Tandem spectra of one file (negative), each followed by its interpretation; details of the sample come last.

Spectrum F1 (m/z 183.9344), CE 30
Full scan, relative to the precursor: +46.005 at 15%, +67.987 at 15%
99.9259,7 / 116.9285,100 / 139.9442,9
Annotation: Reads as inorganic or metal-containing ion. RT = 14.2 min

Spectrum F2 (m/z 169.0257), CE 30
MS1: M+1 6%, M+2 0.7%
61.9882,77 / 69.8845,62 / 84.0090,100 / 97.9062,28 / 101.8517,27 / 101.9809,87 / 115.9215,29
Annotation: Best ion formula, uncertain: C6H5N2O4-. Much of the strong signal is not assigned to this ion. RT = 14.5 min

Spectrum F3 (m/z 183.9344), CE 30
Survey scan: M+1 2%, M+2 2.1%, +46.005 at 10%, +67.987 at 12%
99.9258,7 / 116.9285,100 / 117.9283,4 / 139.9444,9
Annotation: Reads as inorganic or metal-containing ion. RT = 14.4 min

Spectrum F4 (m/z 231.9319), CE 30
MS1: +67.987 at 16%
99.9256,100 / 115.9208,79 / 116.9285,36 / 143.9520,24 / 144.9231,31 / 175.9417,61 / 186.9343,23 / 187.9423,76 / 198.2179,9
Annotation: Reads as inorganic or metal-containing ion. RT = 13.2 min

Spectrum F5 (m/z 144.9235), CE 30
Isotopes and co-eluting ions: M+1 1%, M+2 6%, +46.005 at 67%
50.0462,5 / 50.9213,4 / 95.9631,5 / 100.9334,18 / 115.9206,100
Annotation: Reads as inorganic or metal-containing ion. RT = 13.9 min

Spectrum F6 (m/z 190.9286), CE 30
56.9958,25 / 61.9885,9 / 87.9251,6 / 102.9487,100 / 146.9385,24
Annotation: Reads as inorganic or metal-containing ion. The spectrum may be mixed. RT = 13.9 min

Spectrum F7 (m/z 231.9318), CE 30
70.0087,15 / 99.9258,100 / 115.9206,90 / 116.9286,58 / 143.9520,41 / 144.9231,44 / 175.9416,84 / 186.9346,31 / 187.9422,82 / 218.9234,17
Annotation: Reads as inorganic or metal-containing ion. RT = 14.5 min

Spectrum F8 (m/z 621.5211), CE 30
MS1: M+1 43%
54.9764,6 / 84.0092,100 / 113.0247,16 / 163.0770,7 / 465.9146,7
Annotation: Tentative formulas, best first: C37H69N2O5- (64% of fragment height). RT = 14.3 min

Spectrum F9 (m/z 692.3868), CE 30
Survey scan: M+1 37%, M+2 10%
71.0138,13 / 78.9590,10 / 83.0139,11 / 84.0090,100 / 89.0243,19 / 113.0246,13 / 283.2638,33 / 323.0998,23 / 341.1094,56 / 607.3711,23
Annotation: Unassigned. RT = 14.1 min

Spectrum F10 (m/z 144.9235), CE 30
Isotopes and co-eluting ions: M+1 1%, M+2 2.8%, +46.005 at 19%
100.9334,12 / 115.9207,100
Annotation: Reads as inorganic or metal-containing ion. A better scan would help confirm this. RT = 14.4 min

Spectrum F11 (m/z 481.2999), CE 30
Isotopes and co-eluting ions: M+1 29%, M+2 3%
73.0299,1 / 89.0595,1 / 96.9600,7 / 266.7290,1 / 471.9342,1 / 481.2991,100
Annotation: C27H45O5S-; most likely C27H46O5S as [M-H]-. No structure assigned. Class: Steroids and steroid derivatives. RT = 14.2 min.
Structure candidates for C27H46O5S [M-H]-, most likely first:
- larsucosterol, CC(CCCC(C)(C)O)C1CCC2C3CC=C4CC(OS(=O)(=O)O)CCC4(C)C3CCC12C, p=0.34
- hydroxycholesterol 24-sulfate, CC(C)C(CCC(C)C1CCC2C3CC=C4CC(O)CCC4(C)C3CCC12C)OS(=O)(=O)O, p=0.08
- hydroxycholesterol 3-sulfate, CC(C)C(O)CCC(C)C1CCC2C3CC=C4CC(OS(=O)(=O)O)CCC4(C)C3CCC12C, p=0.07
- CC(C)CCCC(C)C1CCC2C3CC=C4CC(O)(OS(=O)(=O)O)CCC4(C)C3CCC12C, p=0.06
- 26-hydroxycholesterol 3-sulfate, CC(CO)CCCC(C)C1CCC2C3CC=C4CC(OS(=O)(=O)O)CCC4(C)C3CCC12C, p=0.04
- other, p=0.41

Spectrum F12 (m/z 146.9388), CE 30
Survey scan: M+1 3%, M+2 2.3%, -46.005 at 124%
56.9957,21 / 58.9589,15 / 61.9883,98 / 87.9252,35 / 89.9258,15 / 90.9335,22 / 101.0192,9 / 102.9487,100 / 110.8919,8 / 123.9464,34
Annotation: Reads as inorganic or metal-containing ion. RT = 13.4 min

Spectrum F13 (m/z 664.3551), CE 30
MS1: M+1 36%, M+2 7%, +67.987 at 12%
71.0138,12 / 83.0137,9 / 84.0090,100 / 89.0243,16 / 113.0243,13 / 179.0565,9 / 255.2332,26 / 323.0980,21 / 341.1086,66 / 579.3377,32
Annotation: No confident match or formula. RT = 13.4 min

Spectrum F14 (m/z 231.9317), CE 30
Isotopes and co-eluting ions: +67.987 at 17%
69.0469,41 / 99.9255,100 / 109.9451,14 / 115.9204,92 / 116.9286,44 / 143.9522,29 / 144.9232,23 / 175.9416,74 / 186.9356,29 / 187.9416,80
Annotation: Reads as inorganic or metal-containing ion. RT = 14.0 min

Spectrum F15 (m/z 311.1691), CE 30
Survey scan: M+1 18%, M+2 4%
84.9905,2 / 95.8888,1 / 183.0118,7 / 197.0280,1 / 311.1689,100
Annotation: Likely C11-LAS, CCCCCCC(CCCC)c1ccc(S(=O)(=O)O)cc1 or a close isomer (C17H28O3S, [M-H]-). Class: Benzene and substituted derivatives. RT = 13.8 min.
Structure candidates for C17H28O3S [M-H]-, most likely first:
- 4-undecan-3-ylbenzenesulfonic acid, CCCCCCCCC(CC)c1ccc(S(=O)(=O)O)cc1, p=0.30
- C11-LAS, CCCCCCC(CCCC)c1ccc(S(=O)(=O)O)cc1, p=0.24
- 4-undecan-6-ylbenzenesulfonic acid, CCCCCC(CCCCC)c1ccc(S(=O)(=O)O)cc1, p=0.03
- 4-undecan-4-ylbenzenesulfonic acid, CCCCCCCC(CCC)c1ccc(S(=O)(=O)O)cc1 (in silico), p=0.03
- other, p=0.40

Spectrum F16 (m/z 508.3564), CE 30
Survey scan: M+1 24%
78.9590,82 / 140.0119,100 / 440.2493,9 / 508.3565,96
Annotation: [M-H]- of C29H52NO4P; best candidate, uncertain: CC(C)CCCC(C)C1CCC2C3CC=C4CC(OP(=O)(O)OCCN)CCC4(C)C3CCC12C. A better scan would help confirm this. RT = 13.4 min.
Structure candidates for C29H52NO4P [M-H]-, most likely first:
- CC(C)CCCC(C)C1CCC2C3CC=C4CC(OP(=O)(O)OCCN)CCC4(C)C3CCC12C, p=0.53
- other, p=0.47

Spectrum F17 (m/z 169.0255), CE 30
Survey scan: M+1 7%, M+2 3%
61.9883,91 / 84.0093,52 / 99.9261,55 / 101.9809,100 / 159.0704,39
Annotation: Best ion formula, uncertain: C6H5N2O4-. Much of the strong signal is not assigned to this ion. RT = 14.2 min

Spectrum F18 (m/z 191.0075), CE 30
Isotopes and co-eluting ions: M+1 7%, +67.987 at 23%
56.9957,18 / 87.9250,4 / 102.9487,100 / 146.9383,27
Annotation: Best ion formula, uncertain: C6H4N2NaO4-. Another ion of the same compound would help confirm this. Much of the strong signal is not assigned to this ion. RT = 14.2 min

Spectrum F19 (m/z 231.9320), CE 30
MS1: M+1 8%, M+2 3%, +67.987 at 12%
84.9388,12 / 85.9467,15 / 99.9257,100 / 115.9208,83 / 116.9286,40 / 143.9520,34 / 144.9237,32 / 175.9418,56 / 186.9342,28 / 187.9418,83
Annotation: Reads as inorganic or metal-containing ion. RT = 13.8 min

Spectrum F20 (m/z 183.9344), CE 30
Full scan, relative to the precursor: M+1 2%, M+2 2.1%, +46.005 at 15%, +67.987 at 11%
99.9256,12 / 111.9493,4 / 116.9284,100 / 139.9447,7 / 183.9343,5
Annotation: Reads as inorganic or metal-containing ion. RT = 13.9 min

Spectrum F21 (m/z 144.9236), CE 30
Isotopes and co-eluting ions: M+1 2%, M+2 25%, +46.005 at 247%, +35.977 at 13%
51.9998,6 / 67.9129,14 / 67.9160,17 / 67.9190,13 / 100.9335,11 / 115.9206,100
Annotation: Reads as inorganic or metal-containing ion. RT = 13.4 min

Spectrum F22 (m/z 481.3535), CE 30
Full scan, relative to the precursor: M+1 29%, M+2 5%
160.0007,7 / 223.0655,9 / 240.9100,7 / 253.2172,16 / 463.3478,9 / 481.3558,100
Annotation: Best ion formula, uncertain: C28H49O6-. RT = 13.3 min

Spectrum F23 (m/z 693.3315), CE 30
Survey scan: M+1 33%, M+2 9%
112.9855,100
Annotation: Best ion formula, uncertain: C30H54NaO16-. Another ion of the same compound would help confirm this. RT = 13.2 min

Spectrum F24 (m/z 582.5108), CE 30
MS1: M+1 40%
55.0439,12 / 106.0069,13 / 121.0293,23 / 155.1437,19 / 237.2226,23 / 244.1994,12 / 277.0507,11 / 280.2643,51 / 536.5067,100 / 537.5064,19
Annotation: Ion formula C35H68NO5-; adduct and structure open. RT = 14.2 min

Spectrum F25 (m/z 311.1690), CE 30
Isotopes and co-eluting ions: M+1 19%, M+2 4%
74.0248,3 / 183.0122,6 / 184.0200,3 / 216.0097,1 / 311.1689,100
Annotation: C17H27O3S-; most likely C17H28O3S as [M-H]-. No structure assigned. Class: Benzene and substituted derivatives. RT = 14.3 min.
Structure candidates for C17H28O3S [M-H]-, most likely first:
- 4-undecylbenzenesulfonic acid, CCCCCCCCCCCc1ccc(S(=O)(=O)O)cc1, p=0.28
- 4-undecan-3-ylbenzenesulfonic acid, CCCCCCCCC(CC)c1ccc(S(=O)(=O)O)cc1, p=0.10
- 4-undecan-2-ylbenzenesulfonic acid, CCCCCCCCCC(C)c1ccc(S(=O)(=O)O)cc1, p=0.09
- C11-LAS, CCCCCCC(CCCC)c1ccc(S(=O)(=O)O)cc1, p=0.05
- 4-(7-methyldecan-2-yl)benzenesulfonic acid, CCCC(C)CCCCC(C)c1ccc(S(=O)(=O)O)cc1, p=0.03
- other, p=0.45

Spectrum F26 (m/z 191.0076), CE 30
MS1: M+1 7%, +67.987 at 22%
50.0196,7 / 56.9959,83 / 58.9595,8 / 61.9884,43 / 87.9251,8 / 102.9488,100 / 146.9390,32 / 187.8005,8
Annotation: Best ion formula, uncertain: C6H4N2NaO4-. Another ion of the same compound would help confirm this. Much of the strong signal is not assigned to this ion. RT = 14.7 min

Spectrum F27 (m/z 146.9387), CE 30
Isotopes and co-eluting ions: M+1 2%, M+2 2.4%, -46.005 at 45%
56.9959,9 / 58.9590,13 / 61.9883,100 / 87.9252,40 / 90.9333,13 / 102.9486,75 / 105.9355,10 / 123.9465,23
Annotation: Reads as inorganic or metal-containing ion. RT = 13.2 min

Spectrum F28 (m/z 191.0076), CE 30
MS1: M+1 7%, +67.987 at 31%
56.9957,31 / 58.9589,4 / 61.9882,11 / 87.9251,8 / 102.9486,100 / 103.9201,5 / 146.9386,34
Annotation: Best ion formula, uncertain: C6H4N2NaO4-. Another ion of the same compound would help confirm this. Much of the strong signal is not assigned to this ion. RT = 13.9 min

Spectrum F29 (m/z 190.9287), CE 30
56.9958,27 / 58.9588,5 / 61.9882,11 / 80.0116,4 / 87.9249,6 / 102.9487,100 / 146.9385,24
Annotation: Reads as inorganic or metal-containing ion. The spectrum may be mixed. RT = 14.1 min

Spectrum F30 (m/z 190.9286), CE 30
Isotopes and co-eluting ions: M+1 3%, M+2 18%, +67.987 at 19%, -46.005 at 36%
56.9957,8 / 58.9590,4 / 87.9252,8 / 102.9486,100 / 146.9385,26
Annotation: Reads as inorganic or metal-containing ion. RT = 13.3 min

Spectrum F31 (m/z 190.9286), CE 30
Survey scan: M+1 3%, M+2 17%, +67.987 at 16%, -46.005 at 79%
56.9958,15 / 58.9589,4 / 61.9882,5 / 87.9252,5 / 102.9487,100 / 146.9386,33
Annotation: Reads as inorganic or metal-containing ion. RT = 13.6 min

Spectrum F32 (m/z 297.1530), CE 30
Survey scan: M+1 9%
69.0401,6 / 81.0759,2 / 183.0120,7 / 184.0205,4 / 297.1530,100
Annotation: Best ion formula, uncertain: C16H25O3S-. RT = 13.5 min.
Structure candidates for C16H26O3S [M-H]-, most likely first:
- 4-decylbenzenesulfonic acid, CCCCCCCCCCc1ccc(S(=O)(=O)O)cc1, p=0.26
- other, p=0.74

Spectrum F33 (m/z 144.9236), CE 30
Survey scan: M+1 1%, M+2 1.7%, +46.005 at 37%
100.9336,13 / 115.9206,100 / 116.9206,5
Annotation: Reads as inorganic or metal-containing ion. RT = 14.2 min

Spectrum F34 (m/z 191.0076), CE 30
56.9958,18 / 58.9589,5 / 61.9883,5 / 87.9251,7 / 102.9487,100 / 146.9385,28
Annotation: Ion formula C6H4N2NaO4-; adduct and structure open. Another ion of the same compound would help confirm this. Much of the strong signal is not assigned to this ion. The spectrum may be mixed. RT = 13.7 min

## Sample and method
Acquired on: Thermo Scientific Q Exactive Plus
